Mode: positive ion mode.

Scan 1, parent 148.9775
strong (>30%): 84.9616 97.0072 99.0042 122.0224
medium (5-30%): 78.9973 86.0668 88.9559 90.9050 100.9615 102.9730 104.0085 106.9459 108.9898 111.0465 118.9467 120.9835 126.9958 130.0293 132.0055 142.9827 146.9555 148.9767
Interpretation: Likely inorganic or metal-containing ion. A better scan would help confirm this. (p = 0.62). Observed at 2.1 min.

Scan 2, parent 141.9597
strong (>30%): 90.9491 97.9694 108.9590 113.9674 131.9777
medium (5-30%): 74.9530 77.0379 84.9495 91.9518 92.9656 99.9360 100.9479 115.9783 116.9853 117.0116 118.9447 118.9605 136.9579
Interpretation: Likely inorganic or metal-containing ion. (p = 0.80). Observed at 2.1 min.

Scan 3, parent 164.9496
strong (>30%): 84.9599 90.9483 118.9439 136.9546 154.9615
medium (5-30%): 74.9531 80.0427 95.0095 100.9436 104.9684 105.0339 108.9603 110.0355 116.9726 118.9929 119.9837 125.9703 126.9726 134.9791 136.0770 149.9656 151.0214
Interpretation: Likely inorganic or metal-containing ion. A better scan would help confirm this. (p = 0.78). Observed at 2.1 min.

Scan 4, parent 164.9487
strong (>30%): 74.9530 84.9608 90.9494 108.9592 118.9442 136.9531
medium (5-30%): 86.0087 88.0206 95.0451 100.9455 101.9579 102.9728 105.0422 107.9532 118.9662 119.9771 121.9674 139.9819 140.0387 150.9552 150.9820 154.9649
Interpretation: Likely inorganic or metal-containing ion. (p = 0.80). Observed at 2.2 min.

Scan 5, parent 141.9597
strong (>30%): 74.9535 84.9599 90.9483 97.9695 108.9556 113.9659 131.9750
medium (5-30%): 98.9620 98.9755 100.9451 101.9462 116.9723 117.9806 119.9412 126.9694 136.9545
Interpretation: Likely inorganic or metal-containing ion. (p = 0.80). Observed at 2.2 min.

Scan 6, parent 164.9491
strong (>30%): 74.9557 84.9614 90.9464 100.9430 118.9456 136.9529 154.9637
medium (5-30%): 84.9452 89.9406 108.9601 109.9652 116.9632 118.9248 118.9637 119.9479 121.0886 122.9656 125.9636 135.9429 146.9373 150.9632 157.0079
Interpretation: Likely inorganic or metal-containing ion. A better scan would help confirm this. (p = 0.78). Observed at 2.2 min.

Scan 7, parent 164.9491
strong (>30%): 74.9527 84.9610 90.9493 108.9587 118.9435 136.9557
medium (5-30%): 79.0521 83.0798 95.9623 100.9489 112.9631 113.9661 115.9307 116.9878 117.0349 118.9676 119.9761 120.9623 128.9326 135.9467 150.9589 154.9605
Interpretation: Likely inorganic or metal-containing ion. A better scan would help confirm this. (p = 0.78). Observed at 2.2 min.

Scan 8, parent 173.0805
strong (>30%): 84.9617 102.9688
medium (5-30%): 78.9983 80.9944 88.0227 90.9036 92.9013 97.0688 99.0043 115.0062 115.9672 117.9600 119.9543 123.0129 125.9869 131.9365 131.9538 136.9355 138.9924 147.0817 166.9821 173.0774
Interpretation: Tentative composition C8H13O4+. A better scan would help confirm this. Some main peaks are unassigned, so the spectrum may be mixed. Observed at 2.2 min.

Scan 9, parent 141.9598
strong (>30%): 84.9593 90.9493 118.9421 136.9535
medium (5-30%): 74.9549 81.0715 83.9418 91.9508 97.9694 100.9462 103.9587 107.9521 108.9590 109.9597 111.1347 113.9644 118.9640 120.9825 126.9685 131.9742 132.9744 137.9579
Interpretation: Likely inorganic or metal-containing ion. (p = 0.80). Observed at 2.2 min.

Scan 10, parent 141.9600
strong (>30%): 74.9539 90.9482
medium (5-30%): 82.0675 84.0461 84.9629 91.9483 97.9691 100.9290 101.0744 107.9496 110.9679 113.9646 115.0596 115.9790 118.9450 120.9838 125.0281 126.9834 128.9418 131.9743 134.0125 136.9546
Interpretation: Likely inorganic or metal-containing ion. (p = 0.80). Observed at 2.2 min.

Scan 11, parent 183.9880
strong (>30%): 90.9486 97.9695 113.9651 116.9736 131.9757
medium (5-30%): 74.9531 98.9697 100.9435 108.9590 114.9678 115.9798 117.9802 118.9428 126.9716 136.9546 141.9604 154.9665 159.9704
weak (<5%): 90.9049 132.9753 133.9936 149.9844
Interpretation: Likely inorganic or metal-containing ion. (p = 0.80). Observed at 2.3 min.

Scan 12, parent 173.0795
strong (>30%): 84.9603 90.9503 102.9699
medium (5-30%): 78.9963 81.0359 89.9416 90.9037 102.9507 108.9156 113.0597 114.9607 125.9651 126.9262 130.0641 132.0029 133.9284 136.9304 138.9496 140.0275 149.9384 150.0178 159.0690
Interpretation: Tentative composition C8H13O4+. A better scan would help confirm this. Some main peaks are unassigned, so the spectrum may be mixed. Observed at 2.3 min.

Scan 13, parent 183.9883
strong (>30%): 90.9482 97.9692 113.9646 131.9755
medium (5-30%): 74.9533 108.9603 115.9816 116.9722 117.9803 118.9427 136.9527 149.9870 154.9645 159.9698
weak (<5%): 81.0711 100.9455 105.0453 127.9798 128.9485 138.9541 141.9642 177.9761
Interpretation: Likely inorganic or metal-containing ion. (p = 0.80). Observed at 2.3 min.

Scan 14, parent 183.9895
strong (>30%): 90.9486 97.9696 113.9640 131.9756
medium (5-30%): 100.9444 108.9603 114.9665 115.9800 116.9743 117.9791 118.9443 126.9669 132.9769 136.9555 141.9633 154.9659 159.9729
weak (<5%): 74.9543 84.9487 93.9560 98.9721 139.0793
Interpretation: Likely inorganic or metal-containing ion. (p = 0.80). Observed at 2.3 min.

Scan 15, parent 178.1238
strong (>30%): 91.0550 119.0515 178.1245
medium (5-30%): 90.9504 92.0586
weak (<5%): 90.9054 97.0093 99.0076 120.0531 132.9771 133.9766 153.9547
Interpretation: Mass differences fit C3H9N to 119.0515. The ion is C11H16NO+. A better scan would help confirm this. (p = 0.95). Observed at 2.3 min.

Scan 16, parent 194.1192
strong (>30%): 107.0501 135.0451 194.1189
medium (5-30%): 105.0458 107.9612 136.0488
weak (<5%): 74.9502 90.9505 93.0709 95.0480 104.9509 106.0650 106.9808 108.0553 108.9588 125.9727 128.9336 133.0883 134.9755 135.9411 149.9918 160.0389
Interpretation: Mass differences fit C3H9N to 135.0451. The ion is C11H16NO2+. A better scan would help confirm this. (p = 0.96). Observed at 2.3 min.

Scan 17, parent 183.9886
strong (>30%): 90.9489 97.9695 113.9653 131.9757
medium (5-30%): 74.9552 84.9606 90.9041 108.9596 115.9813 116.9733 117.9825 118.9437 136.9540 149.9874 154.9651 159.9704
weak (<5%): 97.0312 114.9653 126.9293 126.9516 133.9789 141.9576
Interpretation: Likely inorganic or metal-containing ion. (p = 0.80). Observed at 2.3 min.

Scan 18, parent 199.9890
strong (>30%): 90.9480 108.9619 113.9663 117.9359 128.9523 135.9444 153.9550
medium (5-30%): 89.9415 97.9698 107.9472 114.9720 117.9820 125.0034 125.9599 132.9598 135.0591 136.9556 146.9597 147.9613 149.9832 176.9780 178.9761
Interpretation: Likely inorganic or metal-containing ion. (p = 0.80). Observed at 2.3 min.

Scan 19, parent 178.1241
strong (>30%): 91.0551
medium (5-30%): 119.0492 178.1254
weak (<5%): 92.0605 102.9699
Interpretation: The ion is C11H16NO+. A better scan would help confirm this. (p = 0.94). Observed at 2.4 min.

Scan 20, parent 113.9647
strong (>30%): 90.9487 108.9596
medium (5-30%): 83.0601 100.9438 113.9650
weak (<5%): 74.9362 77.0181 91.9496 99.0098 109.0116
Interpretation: Reads as iron adduct ion (FeC2H4NO+). (p = 0.96). Observed at 2.4 min.

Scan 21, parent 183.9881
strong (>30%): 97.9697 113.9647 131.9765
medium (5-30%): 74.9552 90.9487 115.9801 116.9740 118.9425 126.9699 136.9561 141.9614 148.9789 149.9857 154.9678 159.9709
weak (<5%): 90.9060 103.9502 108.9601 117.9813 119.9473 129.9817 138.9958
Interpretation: Likely inorganic or metal-containing ion. (p = 0.80). Observed at 2.4 min.

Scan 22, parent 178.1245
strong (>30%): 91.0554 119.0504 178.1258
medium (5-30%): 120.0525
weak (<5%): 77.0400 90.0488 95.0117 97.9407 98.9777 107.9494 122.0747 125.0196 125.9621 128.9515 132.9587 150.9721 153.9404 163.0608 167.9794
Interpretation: Mass differences fit C3H9N to 119.0504. The ion is C11H16NO+. A better scan would help confirm this. (p = 0.97). Observed at 2.4 min.
Chance of each structure for C11H16NO [M]+: (2-formylphenyl)methyl-trimethylazanium, C[N+](C)(C)Cc1ccccc1C=O: 34%; (4-formylphenyl)methyl-trimethylazanium, C[N+](C)(C)Cc1ccc(C=O)cc1: 22%; trimethyl-(2-oxo-1-phenylethyl)azanium, C[N+](C)(C)C(C=O)c1ccccc1: 5%; trimethyl(phenacyl)azanium, C[N+](C)(C)CC(=O)c1ccccc1: 4%; not listed: 35%

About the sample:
Organisms in the study include: Mus musculus, Trypanosoma cruzi
MS platform: maXis
Preparation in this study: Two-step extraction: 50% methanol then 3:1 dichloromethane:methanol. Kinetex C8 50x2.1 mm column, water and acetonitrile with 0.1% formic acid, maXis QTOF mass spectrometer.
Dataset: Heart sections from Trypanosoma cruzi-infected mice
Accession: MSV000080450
